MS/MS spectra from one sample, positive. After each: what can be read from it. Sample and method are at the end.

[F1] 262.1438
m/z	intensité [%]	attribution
109.065	0.8	C7H9O+
111.044	0.7	C6H7O2+
126.055	1.0	C6H8NO2+
142.050	0.8	C6H8NO3+
153.055	1.2	C8H9O3+
167.071	0.8	C9H11O3+ (loss of C6H9N)
192.102	1.0	C11H14NO2+ (loss of C4H6O)
198.128	1.0	C14H16N+ (loss of CH2O2 + H2O)
202.087	0.8	C12H12NO2+ (loss of C3H8O)
202.108	0.7
216.103	1.6	C13H14NO2+ (loss of C2H6O)
216.140	1.3
220.118	1.0
227.091	1.0
234.040	0.7
244.097	1.0
244.134	3.7	C15H18NO2+ (loss of H2O)
262.144	100.0	precursor
ID: Likely formula C15H19NO3 ([M+H]+, ion C15H20NO3+). Estimated probability 0.77. Elutes at 115 s.

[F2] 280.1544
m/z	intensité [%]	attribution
134.096	1.5	C9H12N+
164.070	1.5	C9H10NO2+
182.118	1.6	C10H16NO2+ (loss of C5H6O2)
192.101	1.6	C11H14NO2+ (loss of C4H8O2)
206.117	1.6	C12H16NO2+ (loss of C3H6O2)
216.102	2.0	C13H14NO2+ (loss of C2H8O2)
218.117	1.5	C13H16NO2+ (loss of C2H6O2)
220.133	1.9	C13H18NO2+ (loss of C2H4O2)
234.076	1.4
234.112	2.2
234.150	2.9	C14H20NO2+ (loss of CH2O2)
244.096	1.5
262.069	2.2
262.105	8.3
262.146	3.2
262.181	1.8
263.104	1.8
280.155	100.0	precursor
ID: Composition C15H22NO4+; not identified further. Estimated probability 0.95. Elutes at 121 s.

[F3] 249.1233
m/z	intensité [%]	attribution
119.086	1.1	C9H11+
122.073	1.2	C8H10O+•
144.081	1.5	C10H10N+
158.097	2.5	C11H12N+ (loss of C2H5NO3)
172.100	1.9	C11H12N2+•
187.123	8.1	C12H15N2+ (loss of CH2O3)
202.087	1.9	C12H12NO2+ (loss of CH5NO)
203.081	1.1	C11H11N2O2+ (loss of C2H6O)
203.118	2.3	C12H15N2O+ (loss of CH2O2)
205.134	2.1	C12H17N2O+ (loss of CO2)
213.103	1.4	C13H13N2O+ (loss of 2 H2O)
231.041	3.8
231.079	2.7
231.114	8.8	C13H15N2O2+ (loss of H2O)
231.151	2.6
232.098	1.3	C13H14NO3+ (loss of NH3)
232.134	4.1
249.124	100.0	precursor
ID: Likely formula C13H16N2O3 ([M+H]+, ion C13H17N2O3+). Estimated probability 0.86. Elutes at 121 s.

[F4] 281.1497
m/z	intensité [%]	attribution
119.085	1.3	C9H11+
123.079	3.9
136.062	1.9
136.076	2.6	C8H10NO+
175.074	1.4
207.114	1.6
219.115	1.8
221.094	3.5
235.110	3.4
235.146	1.4
236.092	1.7	C12H14NO4+ (loss of C2H7N)
237.123	2.4	C12H17N2O3+ (loss of C2H4O)
245.091	2.1
245.129	18.2	C14H17N2O2+ (loss of 2 H2O)
263.103	9.9
263.139	19.9	C14H19N2O3+ (loss of H2O)
264.086	1.8
281.151	100.0	precursor
ID: Composition C14H21N2O4+; not identified further. A better scan would help confirm this. Estimated probability 0.93. Elutes at 121 s.

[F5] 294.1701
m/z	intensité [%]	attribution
124.076	1.5	C7H10NO+
162.091	1.1	C10H12NO+
202.086	1.1
220.097	1.0	C12H14NO3+ (loss of C4H10O)
221.117	2.8	C13H17O3+ (loss of C3H7NO)
230.080	1.5
230.118	1.0	C14H16NO2+ (loss of C2H8O2)
234.112	1.4	C13H16NO3+ (loss of C3H8O)
234.149	2.0	C14H20NO2+ (loss of C2H4O2)
248.091	2.1
248.126	1.2
248.164	1.1	C15H22NO2+ (loss of CH2O2)
258.112	1.3
276.088	3.4
276.125	3.6
276.161	1.8
277.119	1.8
294.171	100.0	precursor
ID: Tentative composition C16H24NO4+. Estimated probability 0.80. Elutes at 122 s.

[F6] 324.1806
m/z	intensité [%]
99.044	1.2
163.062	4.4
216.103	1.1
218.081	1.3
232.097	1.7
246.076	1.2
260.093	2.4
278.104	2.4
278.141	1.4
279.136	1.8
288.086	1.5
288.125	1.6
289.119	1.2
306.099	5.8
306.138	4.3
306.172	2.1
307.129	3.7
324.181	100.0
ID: Tentative composition C17H26NO5+. This ion alone may not settle the call. Elutes at 124 s.

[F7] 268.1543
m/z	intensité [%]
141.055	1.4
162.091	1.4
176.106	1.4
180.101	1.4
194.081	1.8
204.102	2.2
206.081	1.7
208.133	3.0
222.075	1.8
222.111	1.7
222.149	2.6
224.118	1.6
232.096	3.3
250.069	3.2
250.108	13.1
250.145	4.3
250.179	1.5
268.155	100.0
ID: Composition C14H22NO4+; not identified further. Elutes at 125 s.

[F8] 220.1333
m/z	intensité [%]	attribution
87.044	1.6	C4H7O2+
88.047	1.0
111.044	0.6	C6H7O2+
136.062	0.6
146.096	0.9	C10H12N+ (loss of C3H6O2)
147.064	0.8
147.104	0.8	C10H13N+•
160.076	0.7	C10H10NO+ (loss of C3H8O)
160.112	0.8	C11H14N+ (loss of C2H4O2)
174.091	2.3	C11H12NO+ (loss of C2H6O)
174.127	1.6	C12H16N+ (loss of CH2O2)
178.086	0.6	C10H12NO2+ (loss of C3H6)
185.081	0.6
188.107	1.4	C12H14NO+ (loss of CH4O)
192.100	1.0
202.085	3.7
202.122	2.5	C13H16NO+ (loss of H2O)
220.133	100.0	precursor
ID: Likely formula C13H17NO2 ([M+H]+, ion C13H18NO2+). Estimated probability 0.86. Elutes at 126 s.

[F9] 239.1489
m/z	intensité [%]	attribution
87.044	1.8
89.060	100.0	C4H9O2+
105.070	1.3
107.070	3.0
119.085	1.5
133.086	39.9	C6H13O3+
150.091	1.3
151.097	3.3
165.102	1.9
175.124	2.5
177.114	3.6
193.102	1.9
193.135	2.5
195.122	1.8
203.119	2.4
211.144	1.4
221.093	4.5
221.129	6.3
ID: [M+H]+ of C10H22O6, probably pentaethylene glycol, OCCOCCOCCOCCOCCO. Estimated probability 0.83. Elutes at 126 s.
Ranked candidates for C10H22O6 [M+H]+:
  pentaethylene glycol, OCCOCCOCCOCCOCCO: 0.83
  not listed: 0.17

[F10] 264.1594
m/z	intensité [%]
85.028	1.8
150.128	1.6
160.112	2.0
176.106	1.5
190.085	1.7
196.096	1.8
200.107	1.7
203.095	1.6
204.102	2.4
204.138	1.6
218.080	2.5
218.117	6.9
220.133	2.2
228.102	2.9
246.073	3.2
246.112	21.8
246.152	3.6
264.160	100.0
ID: Tentative composition C15H22NO3+. Elutes at 131 s.

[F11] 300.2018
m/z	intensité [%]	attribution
87.044	100.0	C4H7O2+
89.060	67.0	C4H9O2+
131.070	20.9	C6H11O3+
133.086	43.8	C6H13O3+
177.113	7.8
219.123	35.3	C10H19O5+ (loss of C2H11NO2)
226.145	7.6
236.091	15.3
237.134	17.1
239.149	59.8	C10H23O6+ (loss of C2H7NO)
240.120	7.7
240.159	15.9
254.101	11.5
254.175	30.7
264.087	14.7
282.098	30.1
282.133	15.4
282.170	20.5
ID: [M+NH4]+ of C12H26O7; best candidate, uncertain: Hexaethylene glycol, OCCOCCOCCOCCOCCOCCO. A better scan would help confirm this. Estimated probability 0.57. Elutes at 131 s.
Ranked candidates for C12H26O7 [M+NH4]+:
  Hexaethylene glycol, OCCOCCOCCOCCOCCOCCO: 0.57
  not listed: 0.43

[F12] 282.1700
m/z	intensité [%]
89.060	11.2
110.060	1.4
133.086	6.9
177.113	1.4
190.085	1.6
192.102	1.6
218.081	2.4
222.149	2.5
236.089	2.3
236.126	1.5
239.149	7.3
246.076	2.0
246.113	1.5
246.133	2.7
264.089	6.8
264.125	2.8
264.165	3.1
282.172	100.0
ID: Likely formula C15H23NO4 ([M+H]+, ion C15H24NO4+). Elutes at 135 s.

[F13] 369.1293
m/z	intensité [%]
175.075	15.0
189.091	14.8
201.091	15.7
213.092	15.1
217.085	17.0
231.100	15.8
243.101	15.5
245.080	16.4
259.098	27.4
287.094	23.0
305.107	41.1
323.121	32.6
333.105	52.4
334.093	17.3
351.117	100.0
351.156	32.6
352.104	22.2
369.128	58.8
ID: Composition C16H21N2O8+; not identified further. A better scan would help confirm this. Elutes at 137 s.

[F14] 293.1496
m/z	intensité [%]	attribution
85.029	1.6	C4H5O2+
108.081	1.8	C7H10N+
124.076	1.8	C7H10NO+
136.076	2.9	C8H10NO+
187.075	1.8	C12H11O2+
206.118	3.4	C12H16NO2+ (loss of C3H5NO2)
230.082	1.7	C13H12NO3+ (loss of C2H9NO)
231.114	2.9
247.107	3.3	C13H15N2O3+ (loss of C2H6O)
247.146	2.8
248.090	1.9
249.123	2.5	C13H17N2O3+ (loss of C2H4O)
263.139	2.4	C14H19N2O3+ (loss of CH2O)
275.103	10.4
275.139	9.8	C15H19N2O3+ (loss of H2O)
276.088	2.0
276.119	1.7
293.151	100.0	precursor
ID: Tentative composition C15H21N2O4+. Estimated probability 0.75. Elutes at 140 s.

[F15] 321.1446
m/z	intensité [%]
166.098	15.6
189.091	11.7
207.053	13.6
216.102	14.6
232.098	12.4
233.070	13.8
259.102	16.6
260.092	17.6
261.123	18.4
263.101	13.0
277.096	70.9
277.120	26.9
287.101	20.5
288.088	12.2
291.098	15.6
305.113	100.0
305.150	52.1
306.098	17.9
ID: Tentative composition C16H21N2O5+. A better scan would help confirm this. Elutes at 141 s.

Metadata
Source given for the study: environmental samples
Mass spectrometer: Q Exactive
Study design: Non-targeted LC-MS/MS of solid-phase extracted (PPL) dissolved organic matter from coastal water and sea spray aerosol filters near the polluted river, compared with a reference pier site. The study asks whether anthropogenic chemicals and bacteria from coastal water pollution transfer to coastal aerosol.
Preparation in this study: Water and aerosol filter extracts cleaned up by PPL solid-phase extraction, analysed by non-targeted LC-MS/MS on a Q Exactive.
Sample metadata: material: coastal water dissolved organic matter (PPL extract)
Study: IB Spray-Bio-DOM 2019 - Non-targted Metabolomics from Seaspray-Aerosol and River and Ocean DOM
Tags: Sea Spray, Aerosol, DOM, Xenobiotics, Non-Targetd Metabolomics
